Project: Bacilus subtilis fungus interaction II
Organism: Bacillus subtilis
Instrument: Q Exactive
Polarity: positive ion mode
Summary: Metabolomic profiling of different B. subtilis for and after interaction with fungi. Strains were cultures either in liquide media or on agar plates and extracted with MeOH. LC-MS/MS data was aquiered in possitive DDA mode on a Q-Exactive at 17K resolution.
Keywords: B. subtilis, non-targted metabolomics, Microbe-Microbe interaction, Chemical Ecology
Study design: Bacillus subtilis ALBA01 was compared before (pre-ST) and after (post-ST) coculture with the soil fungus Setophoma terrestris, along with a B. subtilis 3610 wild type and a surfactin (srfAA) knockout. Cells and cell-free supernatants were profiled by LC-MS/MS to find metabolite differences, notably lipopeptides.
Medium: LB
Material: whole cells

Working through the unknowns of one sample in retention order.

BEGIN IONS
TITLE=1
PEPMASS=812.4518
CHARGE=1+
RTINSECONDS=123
312.1915 100 C15H26N3O4+
217.1188 97 C9H17N2O4+
183.1495 93 C10H19N2O+
528.3035 90
211.1445 74 C11H19N2O2+
285.1557 55
186.0877 40 C7H12N3O3+
318.1662 40
158.0928 28 C6H12N3O2+
226.1190 23 C10H16N3O3+
215.1395 22 C10H19N2O3+
294.1811 22 C15H24N3O3+
199.1080 19 C9H15N2O3+
596.3430 15
268.1291 14 C12H18N3O4+
86.0966 13 C5H12N+
268.1651 12 C13H22N3O3+
171.1130 12 C8H15N2O2+
267.1457 11 C12H19N4O3+
300.1562 8
510.2929 8
141.0660 7 C6H9N2O2+
257.1605 7 C11H21N4O3+
497.2719 5
382.2098 5
257.1144 5
287.1342 4
180.1134 4
181.0971 4
197.1280 4
812.4486 4 C36H62N9O12+ (precursor)
579.3126 3
153.1025 3
99.0554 3
283.1398 3
216.0981 3
END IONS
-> Tentative composition C36H62N9O12+. Confidence 0.74.

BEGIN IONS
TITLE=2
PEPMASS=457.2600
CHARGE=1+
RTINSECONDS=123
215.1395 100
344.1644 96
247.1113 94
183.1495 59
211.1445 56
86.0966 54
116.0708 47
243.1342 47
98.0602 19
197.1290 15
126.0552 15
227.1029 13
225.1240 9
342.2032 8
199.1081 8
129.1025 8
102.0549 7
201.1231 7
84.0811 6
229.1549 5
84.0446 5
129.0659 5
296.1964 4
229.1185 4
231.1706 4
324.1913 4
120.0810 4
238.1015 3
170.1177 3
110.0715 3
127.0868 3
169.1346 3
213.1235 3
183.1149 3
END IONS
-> Tentative formulas, best first: C20H37N6O4S+ 0.14. Small ions: 129.1025 C6H13N2O+, 126.0552 C6H8NO2+, 116.0708 C5H10NO2+, 102.0549 C4H8NO2+, 98.0602 C5H8NO+, 86.0966 C5H12N+, 84.0811 C5H10N+. Possible markers: 86.0966 (leucine or isoleucine immonium).

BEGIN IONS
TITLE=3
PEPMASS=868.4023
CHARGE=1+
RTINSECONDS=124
324.1555 100 C15H22N3O5+
195.1130 56 C10H15N2O2+
227.1030 52 C10H15N2O4+
296.1241 45 C13H18N3O5+
522.2205 40
296.1602 36 C14H22N3O4+
670.3421 35
437.2420 23
278.1139 20
199.1078 18 C9H15N2O3+
409.2447 17
86.0968 17 C5H12N+
216.0987 16
551.2827 12
393.1778 12
217.0824 11 C8H13N2O5+
102.0551 10 C4H8NO2+
340.1914 10 C21H26NO3+
250.1200 10
126.0553 10 C6H8NO2+
329.1824 9
228.1347 8 C10H18N3O3+
635.3040 8
197.1291 7 C10H17N2O2+
130.0501 6 C5H8NO3+
87.0555 6 C3H7N2O+
494.2249 6
213.0869 6 C9H13N2O4+
234.1085 5 C8H16N3O5+
167.1187 3
98.0600 3
365.1833 3
312.1910 3
607.3094 3
306.1441 3
330.1677 3
END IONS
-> Tentative composition C37H58N9O15+. A better scan would help confirm this. Confidence 0.73.

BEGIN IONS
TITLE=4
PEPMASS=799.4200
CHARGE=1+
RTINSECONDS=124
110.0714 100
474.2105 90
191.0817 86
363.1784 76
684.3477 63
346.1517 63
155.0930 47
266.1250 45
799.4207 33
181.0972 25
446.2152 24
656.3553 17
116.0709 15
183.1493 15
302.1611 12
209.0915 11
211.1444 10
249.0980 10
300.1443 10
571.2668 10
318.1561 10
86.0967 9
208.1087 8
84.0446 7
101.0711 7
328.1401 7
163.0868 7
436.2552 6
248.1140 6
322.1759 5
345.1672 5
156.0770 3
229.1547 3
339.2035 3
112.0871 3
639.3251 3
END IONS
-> Small ions: 155.0930 C6H11N4O+, 116.0709 C5H10NO2+, 110.0714 C5H8N3+, 101.0711 C4H9N2O+, 86.0967 C5H12N+, 84.0446 C4H6NO+. Possible markers: 110.0714 (histidine immonium).

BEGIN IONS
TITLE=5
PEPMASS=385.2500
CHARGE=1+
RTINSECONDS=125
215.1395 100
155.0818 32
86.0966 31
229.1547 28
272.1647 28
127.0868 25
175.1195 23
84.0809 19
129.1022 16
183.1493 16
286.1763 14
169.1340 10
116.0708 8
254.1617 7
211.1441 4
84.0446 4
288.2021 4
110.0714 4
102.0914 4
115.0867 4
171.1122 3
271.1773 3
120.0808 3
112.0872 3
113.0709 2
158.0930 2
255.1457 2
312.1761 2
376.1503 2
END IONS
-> Tentative formulas, best first: C23H33N2O3+ 0.27. Small ions: 169.1340 C9H17N2O+, 155.0818 C7H11N2O2+, 127.0868 C6H11N2O+, 116.0708 C5H10NO2+, 86.0966 C5H12N+, 84.0809 C5H10N+. Possible markers: 86.0966 (leucine or isoleucine immonium), 84.0809 (lysine or pipecolate immonium).

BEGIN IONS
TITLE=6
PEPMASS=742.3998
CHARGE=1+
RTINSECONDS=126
284.1241 100 C12H18N3O5+
742.4022 66 C33H56N7O12+ (precursor)
155.0817 57 C7H11N2O2+
397.2089 33
383.1934 30
496.2767 28
169.1338 21 C9H17N2O+
197.1287 20 C10H17N2O2+
86.0966 19 C5H12N+
468.2818 19
369.2137 17
256.1298 14
595.3441 12
355.1992 12
254.1503 12 C12H20N3O3+
300.1548 11 C13H22N3O5+
187.0715 10 C7H11N2O4+
643.3339 9
185.1652 9 C10H21N2O+
127.0868 7 C6H11N2O+
148.0603 6 C5H10NO4+
102.0553 6 C4H8NO2+
243.1351 6
213.1608 6 C11H21N2O2+
247.1298 5
140.1437 5 C9H18N+
215.1400 4 C10H19N2O3+
567.3539 4
229.1189 4
478.2650 3
END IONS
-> [M+H]+ of C33H55N7O12; a weak lead is CCC(C)C(NC(=O)C(CCC(=O)O)NC(=O)CNC(=O)C1CCCN1C(=O)C(N)C(C)C)C(=O)NC(C(=O)NC(CCC(=O)O)C(=O)O)C(C)C or something close to it. Confidence 0.55.
Candidates for C33H55N7O12 [M+H]+, with the chance of each: CCC(C)C(NC(=O)C(CCC(=O)O)NC(=O)CNC(=O)C1CCCN1C(=O)C(N)C(C)C)C(=O)NC(C(=O)NC(CCC(=O)O)C(=O)O)C(C)C (55%); CC(C)CC(NC(=O)C(CCC(=O)O)NC(=O)CNC(=O)C1CCCN1C(=O)C(N)C(C)C)C(=O)NC(C(=O)NC(CCC(=O)O)C(=O)O)C(C)C (in silico) (3%); not listed (42%)

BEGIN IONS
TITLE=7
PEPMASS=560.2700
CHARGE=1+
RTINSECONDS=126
245.1130 100 C10H17N2O5+
169.0974 34 C8H13N2O2+
141.1024 32 C7H13N2O+
120.0809 30 C8H10N+
560.2724 15 C27H38N5O8+ (precursor)
392.1823 13 C19H26N3O6+
316.1658 9 C17H22N3O3+
217.1346 7 C13H17N2O+
86.0966 4
148.0605 3
298.1549 3
END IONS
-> Likely CC(N)C(=O)N1CCCC1C(=O)NC(Cc1ccccc1)C(=O)N1CCCC1C(=O)NC(CCC(=O)O)C(=O)O or a close isomer (C27H37N5O8, [M+H]+). Confidence 0.77.
Candidates for C27H37N5O8 [M+H]+, with the chance of each: CC(N)C(=O)N1CCCC1C(=O)NC(Cc1ccccc1)C(=O)N1CCCC1C(=O)NC(CCC(=O)O)C(=O)O (77%); not listed (23%)

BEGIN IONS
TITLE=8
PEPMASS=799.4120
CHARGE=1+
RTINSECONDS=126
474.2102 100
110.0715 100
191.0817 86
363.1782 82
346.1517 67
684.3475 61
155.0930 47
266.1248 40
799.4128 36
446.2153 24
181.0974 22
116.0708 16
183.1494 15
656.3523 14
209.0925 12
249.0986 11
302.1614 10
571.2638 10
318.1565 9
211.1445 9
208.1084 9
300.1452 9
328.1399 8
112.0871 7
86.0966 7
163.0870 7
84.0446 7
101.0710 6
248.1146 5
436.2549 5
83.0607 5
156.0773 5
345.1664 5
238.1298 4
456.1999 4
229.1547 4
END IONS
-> Small ions: 155.0930 C6H11N4O+, 116.0708 C5H10NO2+, 112.0871 C5H10N3+, 110.0715 C5H8N3+, 101.0710 C4H9N2O+, 86.0966 C5H12N+, 84.0446 C4H6NO+. Possible markers: 110.0715 (histidine immonium).

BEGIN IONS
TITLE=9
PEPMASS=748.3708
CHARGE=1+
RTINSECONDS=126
244.1658 100 C11H22N3O3+
748.3708 56 C35H54N7O9S+ (precursor)
217.1340 47 C13H17N2O+
129.1024 37 C6H13N2O+
147.1130 30 C6H15N2O2+
226.1554 27 C11H20N3O2+
261.0904 25
233.0957 25
185.0923 25 C8H13N2O3+
84.0810 23 C5H10N+
488.2874 23
245.1286 15 C14H17N2O2+
167.0818 14 C8H11N2O2+
130.0865 13 C6H12NO2+
730.3610 12 C35H52N7O8S+ (H2O lost)
116.0707 9 C5H10NO2+
101.1075 8 C5H13N2+
120.0810 7 C8H10N+
209.1288 6 C11H17N2O2+
243.0800 5
391.2349 5
340.1331 5
358.1436 4
102.0551 4
619.3270 3
215.0855 3
104.0530 3
227.1388 3
115.0868 3
335.1425 2
376.1704 2
END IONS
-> Likely CSCCC(NC(=O)C(N)CCC(=O)O)C(=O)N1CCCC1C(=O)NC(Cc1ccccc1)C(=O)N1CCCC1C(=O)NC(CCCCN)C(=O)O or a close isomer (C35H53N7O9S, [M+H]+). Confidence 0.78.
Candidates for C35H53N7O9S [M+H]+, with the chance of each: CSCCC(NC(=O)C(N)CCC(=O)O)C(=O)N1CCCC1C(=O)NC(Cc1ccccc1)C(=O)N1CCCC1C(=O)NC(CCCCN)C(=O)O (78%); not listed (22%)

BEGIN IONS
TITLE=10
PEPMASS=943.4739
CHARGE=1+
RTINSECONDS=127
284.1242 100 C12H18N3O5+
155.0817 48 C7H11N2O2+
397.2090 31
730.3627 29
369.2146 22
256.1297 16
186.1240 15 C8H16N3O2+
86.0965 9 C5H12N+
496.2763 9
197.1289 8 C10H17N2O2+
127.0867 7 C6H11N2O+
610.3199 7
300.1553 7 C13H22N3O5+
102.0550 6 C4H8NO2+
187.0720 6
625.3187 6
243.1345 6
468.2821 5
709.3910 4
185.1655 4 C10H21N2O+
351.2034 4
217.0823 2
383.1937 2
215.1396 2
943.4695 2 C40H67N10O16+ (precursor)
214.1192 2
END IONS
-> Tentative composition C40H67N10O16+. Confidence 0.55.

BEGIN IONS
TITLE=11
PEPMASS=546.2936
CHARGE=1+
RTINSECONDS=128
233.1288 100 C13H17N2O2+
261.1234 78 C14H17N2O3+
376.1873 30 C19H26N3O5+
116.0707 21 C5H10NO2+
136.0759 17 C8H10NO+
143.1181 11 C7H15N2O+
279.1338 10 C14H19N2O4+
183.1495 9 C10H19N2O+
86.0966 7 C5H12N+
300.1913 7 C14H26N3O4+
171.1129 6 C8H15N2O2+
110.0715 6 C5H8N3+
211.1446 5 C11H19N2O2+
268.1653 5 C13H22N3O3+
245.1127 4
129.1021 3
209.1401 2
289.1541 2
155.0816 2
237.1353 2
115.0869 2
403.2333 2
332.2078 2
END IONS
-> [M+H]+ of C27H39N5O7; a weak lead is CC(N)C(=O)NC(C(=O)N1CCCC1C(=O)NC(Cc1ccc(O)cc1)C(=O)N1CCCC1C(=O)O)C(C)C or something close to it. Confidence 0.62.
Candidates for C27H39N5O7 [M+H]+, with the chance of each: CC(N)C(=O)NC(C(=O)N1CCCC1C(=O)NC(Cc1ccc(O)cc1)C(=O)N1CCCC1C(=O)O)C(C)C (62%); not listed (38%)

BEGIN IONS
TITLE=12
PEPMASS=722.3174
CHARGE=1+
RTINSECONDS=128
428.2146 100 C18H30N5O7+
331.1610 19
226.1190 19 C10H16N3O3+
216.0985 10
267.1165 10
323.1723 10 C15H23N4O4+
328.1655 9
217.0822 9 C8H13N2O5+
203.1183 6 C12H15N2O+
295.1101 5
195.1130 5 C10H15N2O2+
126.0553 5 C6H8NO2+
392.1644 5
98.0603 4 C5H8NO+
101.0711 4 C4H9N2O+
341.1835 4
313.1515 4 C13H21N4O5+
84.0446 4
234.1079 4
314.1352 4
410.2038 4
115.0868 4
212.1386 3
244.1302 3
198.1243 3
86.0963 3
END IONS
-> Tentative composition C32H48N7O10S+. Confidence 0.67.
Candidates for C32H47N7O10S [M+H]+, with the chance of each: CS(=O)CCC(N)C(=O)NC(Cc1ccccc1)C(=O)N1CCCC1C(=O)N1CCCC1C(=O)NC(CCC(N)=O)C(=O)NC(CO)C(=O)O (in silico) (10%); not listed (90%)

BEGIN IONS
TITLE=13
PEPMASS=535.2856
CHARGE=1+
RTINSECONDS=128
535.2857 100 C23H40N6NaO7+ (precursor)
422.2018 43 C17H29N5NaO6+
325.1489 13 C12H22N4NaO5+
279.1431 10
86.0967 9 C5H12N+
129.1027 6 C6H13N2O+
213.1244 6
226.0802 5 C7H13N3NaO4+
84.0810 4 C5H10N+
405.1753 4 C17H26N4NaO6+
518.2600 4 C23H37N5NaO7+ (NH3 lost)
110.0715 3 C5H8N3+
116.0707 3 C5H10NO2+
211.1444 3 C11H19N2O2+
180.0749 3 C6H11N3NaO2+
226.1190 3 C10H16N3O3+
120.0809 2
208.0698 2
183.1496 2
212.1035 1
197.1289 1
214.1269 1
307.1390 1
136.0756 1
138.0528 1
308.1225 1
84.0444 1
END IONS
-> Tentative composition C23H40N6NaO7+. Confidence 0.84.

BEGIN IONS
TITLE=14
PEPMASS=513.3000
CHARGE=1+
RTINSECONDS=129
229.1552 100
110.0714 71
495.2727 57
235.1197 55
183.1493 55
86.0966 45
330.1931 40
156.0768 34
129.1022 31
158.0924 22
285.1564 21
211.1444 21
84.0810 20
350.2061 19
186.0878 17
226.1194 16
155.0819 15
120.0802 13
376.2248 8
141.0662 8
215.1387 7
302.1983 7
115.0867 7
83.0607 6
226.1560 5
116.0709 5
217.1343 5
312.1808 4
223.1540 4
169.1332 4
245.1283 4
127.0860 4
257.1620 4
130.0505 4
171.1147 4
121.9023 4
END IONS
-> Small ions: 158.0924 C6H12N3O2+, 156.0768 C6H10N3O2+, 155.0819 C7H11N2O2+, 141.0662 C6H9N2O2+, 120.0802 C8H10N+, 116.0709 C5H10NO2+, 115.0867 C5H11N2O+, 110.0714 C5H8N3+, 86.0966 C5H12N+, 84.0810 C5H10N+, 83.0607 C4H7N2+. Possible markers: 110.0714 (histidine immonium), 86.0966 (leucine or isoleucine immonium), 84.0810 (lysine or pipecolate immonium).

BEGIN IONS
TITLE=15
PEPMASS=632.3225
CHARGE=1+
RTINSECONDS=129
129.1024 100 C6H13N2O+
302.1498 57
632.3287 27 C30H46N7O6S+ (precursor)
84.0809 25 C5H10N+
127.0865 10 C6H11N2O+
205.0974 9 C11H13N2O2+
430.2436 6
188.0712 5
175.0903 5 C7H15N2OS+
86.0967 5 C5H12N+
226.1552 4
243.1341 3
341.1826 3
244.1303 3
110.0715 3
215.1397 3
END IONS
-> Likely CSCCC(NC(=O)C(C)N)C(=O)NC(CCCCN)C(=O)N1CCCC1C(=O)NC(Cc1c[nH]c2ccccc12)C(=O)O or a close isomer (C30H45N7O6S, [M+H]+). Confidence 0.71.
Candidates for C30H45N7O6S [M+H]+, with the chance of each: CSCCC(NC(=O)C(C)N)C(=O)NC(CCCCN)C(=O)N1CCCC1C(=O)NC(Cc1c[nH]c2ccccc12)C(=O)O (71%); not listed (29%)

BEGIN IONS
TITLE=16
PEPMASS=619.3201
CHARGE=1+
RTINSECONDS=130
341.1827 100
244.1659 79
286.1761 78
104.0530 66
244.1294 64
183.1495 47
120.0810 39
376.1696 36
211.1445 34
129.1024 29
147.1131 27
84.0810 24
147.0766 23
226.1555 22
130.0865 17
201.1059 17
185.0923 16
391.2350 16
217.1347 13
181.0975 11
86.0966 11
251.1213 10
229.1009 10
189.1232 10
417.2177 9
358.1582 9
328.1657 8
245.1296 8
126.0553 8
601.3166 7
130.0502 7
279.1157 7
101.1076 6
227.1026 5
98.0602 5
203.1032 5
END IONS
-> Small ions: 147.1131 C6H15N2O2+, 147.0766 C5H11N2O3+, 130.0865 C6H12NO2+, 130.0502 C5H8NO3+, 129.1024 C6H13N2O+, 126.0553 C6H8NO2+, 120.0810 C8H10N+, 101.1076 C5H13N2+, 98.0602 C5H8NO+, 86.0966 C5H12N+, 84.0810 C5H10N+. Possible markers: 120.0810 (phenylalanine immonium), 84.0810 (lysine or pipecolate immonium).
